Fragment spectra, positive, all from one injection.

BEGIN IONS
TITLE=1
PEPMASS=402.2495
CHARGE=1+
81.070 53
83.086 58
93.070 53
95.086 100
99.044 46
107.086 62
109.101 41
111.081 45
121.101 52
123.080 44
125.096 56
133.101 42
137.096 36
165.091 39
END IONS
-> By mass alone: 137.096 C9H13O+, 111.081 C7H11O+, 109.101 C8H13+, 107.086 C8H11+, 99.044 C5H7O2+, 95.086 C7H11+, 93.070 C7H9+, 83.086 C6H11+, 81.070 C6H9+. Formula candidates: C20H36NO7+ 0.40. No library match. Elutes at 4.2 min.

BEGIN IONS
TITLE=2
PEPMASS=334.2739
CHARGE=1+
58.066 19 C3H8N+
81.070 4 C6H9+
91.054 59 C7H7+
95.086 4 C7H11+
107.086 5 C8H11+
109.065 5 C7H9O+
121.101 5
123.081 5
145.101 4 C11H13+
163.112 5 C11H15O+
189.127 5 C13H17O+
210.113 13
242.211 27 C14H28NO2+
334.274 100 C21H36NO2+ (precursor)
END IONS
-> Best ion formula, uncertain: C21H36NO2+. This scan alone may not settle the call. Elutes at 4.4 min.
Structure candidates for C21H36NO2 [M]+, most likely first: C[N+](C)(CCCCCCCCCCCC(=O)O)Cc1ccccc1 (in silico) (0.13); none of these (0.87)

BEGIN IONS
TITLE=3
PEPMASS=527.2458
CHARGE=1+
59.050 6 C3H7O+
71.049 5 C4H7O+
81.070 6 C6H9+
93.070 6 C7H9+
95.086 7 C7H11+
107.086 11 C8H11+
109.065 11 C7H9O+
119.086 14 C9H11+
121.101 6
123.080 11
125.096 19
163.112 16 C11H15O+
165.091 6 C10H13O2+
527.244 100 C24H40NaO11+ (precursor)
END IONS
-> Best ion formula, uncertain: C24H40NaO11+. Another ion of the same compound would help confirm this. Elutes at 4.4 min.

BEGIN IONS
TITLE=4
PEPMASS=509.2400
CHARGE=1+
93.070 33 C7H9+
95.086 40 C7H11+
99.044 45 C5H7O2+
105.070 32 C8H9+
107.086 43 C8H11+
109.065 39 C7H9O+
119.086 29 C9H11+
121.101 40
125.096 62
127.112 30 C8H15O+
135.080 34
149.096 39 C10H13O+
163.112 30 C11H15O+
509.241 100 C27H33N4O6+ (precursor)
END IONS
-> Best ion formula, uncertain: C27H33N4O6+. Another ion of the same compound would help confirm this. Elutes at 4.5 min.

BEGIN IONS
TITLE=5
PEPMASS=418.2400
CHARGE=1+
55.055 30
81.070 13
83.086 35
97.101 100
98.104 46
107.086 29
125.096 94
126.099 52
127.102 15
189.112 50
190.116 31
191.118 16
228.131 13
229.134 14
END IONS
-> By mass alone: 107.086 C8H11+, 97.101 C7H13+, 83.086 C6H11+, 81.070 C6H9+, 55.055 C4H7+. No confident formula. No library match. Elutes at 4.6 min.

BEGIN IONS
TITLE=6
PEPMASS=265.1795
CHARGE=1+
71.086 28 C5H11+
81.070 42 C6H9+
93.070 40 C7H9+
95.049 36 C6H7O+
95.086 37 C7H11+
99.080 28 C6H11O+
107.086 31 C8H11+
121.101 38
149.096 35 C10H13O+
151.112 33 C10H15O+
163.112 30 C11H15O+
219.175 28 C15H23O+
247.169 31 C16H23O2+
265.180 100 C16H25O3+ (precursor)
END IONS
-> Composition C16H25O3+; not identified further. This scan alone may not settle the call. Elutes at 4.7 min.

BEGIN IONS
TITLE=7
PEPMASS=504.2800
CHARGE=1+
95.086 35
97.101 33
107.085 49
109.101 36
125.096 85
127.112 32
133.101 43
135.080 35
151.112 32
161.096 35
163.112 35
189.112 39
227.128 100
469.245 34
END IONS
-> Neutral losses: H2O + NH3 to 469.245. Formula candidates: C24H42NO10+ 0.84. The first would be C24H38O10 as [M+NH4]+. Under C24H42NO10+: fragment formulas: 469.245 C24H37O9+, 227.128 C12H19O4+, 189.112 C9H17O4+, 163.112 C11H15O+, 161.096 C11H13O+, 151.112 C10H15O+, 127.112 C8H15O+, 109.101 C8H13+, 107.085 C8H11+, 97.101 C7H13+, 95.086 C7H11+. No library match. Elutes at 4.9 min.

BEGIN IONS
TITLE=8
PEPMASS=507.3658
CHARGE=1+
81.070 63 C6H9+
93.070 53 C7H9+
95.085 75 C7H11+
107.086 86 C8H11+
109.101 70 C8H13+
121.101 54
125.096 91
127.112 100 C8H15O+
133.101 60
147.117 51 C11H15+
149.096 58 C10H13O+
163.112 58 C11H15O+
165.127 68 C11H17O+
193.158 65 C13H21O+
END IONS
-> C30H51O6+; most likely C30H50O6 as [M+H]+. No structure assigned. Class: Prenol lipids. Elutes at 4.9 min.
Structure candidates for C30H50O6 [M+H]+, most likely first: C=C(C)C1CCC(C)(C2CCC3(C)OC(C(=C)CCC(O)C4(C)CCC(C(C)(C)O)O4)CCC3O2)O1 (0.07); C=C(C)C1CCC(C)(C2CCC3(C)OC(C(C)=CCC4OC(C(C)(C)O)CCC4(C)O)CCC3O2)O1 (0.04); none of these (0.89)

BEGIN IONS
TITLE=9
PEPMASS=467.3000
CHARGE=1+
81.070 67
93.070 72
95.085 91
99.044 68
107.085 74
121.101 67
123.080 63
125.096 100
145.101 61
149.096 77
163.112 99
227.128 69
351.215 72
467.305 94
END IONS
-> Formula candidates: C26H43O7+ 0.88. Under C26H43O7+: fragments: 227.128 C12H19O4+, 163.112 C11H15O+, 149.096 C10H13O+, 145.101 C11H13+, 107.085 C8H11+, 99.044 C5H7O2+, 95.085 C7H11+, 93.070 C7H9+, 81.070 C6H9+. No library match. Elutes at 5.0 min.

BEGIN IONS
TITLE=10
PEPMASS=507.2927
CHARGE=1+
71.050 40 C4H7O+
81.070 48 C6H9+
93.070 48 C7H9+
95.085 46 C7H11+
107.086 46 C8H11+
109.101 43 C8H13+
119.086 39 C9H11+
123.080 41
125.096 60
127.112 57 C8H15O+
133.101 43
149.096 40 C10H13O+
163.112 48 C11H15O+
507.298 100 C28H43O8+ (precursor)
END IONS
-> Best ion formula, uncertain: C28H43O8+. This spectrum alone may not be enough to confirm it. Elutes at 5.2 min.

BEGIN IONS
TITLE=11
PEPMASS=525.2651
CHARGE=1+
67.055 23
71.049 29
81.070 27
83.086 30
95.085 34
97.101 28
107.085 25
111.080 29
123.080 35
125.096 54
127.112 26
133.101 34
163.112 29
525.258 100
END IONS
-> By mass alone: 163.112 C11H15O+, 127.112 C8H15O+, 111.080 C7H11O+, 107.085 C8H11+, 97.101 C7H13+, 95.085 C7H11+, 83.086 C6H11+, 81.070 C6H9+, 71.049 C4H7O+, 67.055 C5H7+. No confident formula. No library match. Elutes at 5.2 min.

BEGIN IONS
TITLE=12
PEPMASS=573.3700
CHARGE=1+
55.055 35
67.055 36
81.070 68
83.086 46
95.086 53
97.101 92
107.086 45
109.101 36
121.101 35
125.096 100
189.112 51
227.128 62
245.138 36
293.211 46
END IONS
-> By mass alone: 109.101 C8H13+, 107.086 C8H11+, 97.101 C7H13+, 95.086 C7H11+, 83.086 C6H11+, 81.070 C6H9+, 67.055 C5H7+, 55.055 C4H7+. Formula candidates: C34H54O5P+ 0.26. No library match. Elutes at 5.2 min.

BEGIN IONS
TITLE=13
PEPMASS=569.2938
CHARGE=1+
55.055 23 C4H7+
67.055 25 C5H7+
81.070 33 C6H9+
83.086 33 C6H11+
95.085 36 C7H11+
97.101 76 C7H13+
107.086 34 C8H11+
109.101 24 C8H13+
123.080 26
125.096 100
137.060 25 C8H9O2+
153.091 35 C9H13O2+
189.112 45 C9H17O4+
227.127 37 C12H19O4+
END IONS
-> Best ion formula, uncertain: C29H45O11+. This scan alone may not settle the call. Elutes at 5.3 min.

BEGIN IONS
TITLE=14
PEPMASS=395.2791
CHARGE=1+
81.070 52 C6H9+
93.070 54 C7H9+
95.086 81 C7H11+
99.044 37 C5H7O2+
99.080 37 C6H11O+
107.085 66 C8H11+
109.065 35 C7H9O+
109.101 45 C8H13+
121.101 51
123.080 49
125.096 100
133.101 49
135.080 37
177.055 38 C10H9O3+
END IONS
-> Composition C23H39O5+; not identified further. This scan alone may not settle the call. Elutes at 5.4 min.

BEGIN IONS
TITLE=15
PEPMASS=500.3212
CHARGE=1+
81.070 48 C6H9+
95.086 52 C7H11+
97.101 46 C7H13+
107.085 40 C8H11+
109.101 50 C8H13+
125.096 89
133.101 47
151.111 50 C10H15O+
153.091 48 C9H13O2+
167.107 58 C10H15O2+
183.102 77 C10H15O3+
195.102 100 C11H15O3+
277.178 46
295.190 68 C17H27O4+
END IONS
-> C26H46NO8+; most likely C26H42O8 as [M+NH4]+. No structure assigned. This scan alone may not settle the call. Elutes at 5.5 min.

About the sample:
Species: Homo sapiens
Acquired on: Q Exactive
Study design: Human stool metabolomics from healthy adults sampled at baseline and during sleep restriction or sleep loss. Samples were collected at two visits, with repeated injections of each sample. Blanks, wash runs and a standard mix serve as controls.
Material: stool
Treatment: sleep restriction/sleep loss
Time: visit 2
Method: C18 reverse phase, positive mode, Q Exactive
Extract: ethanol-water (9:1)
Project: ONR Primary - Stool
MassIVE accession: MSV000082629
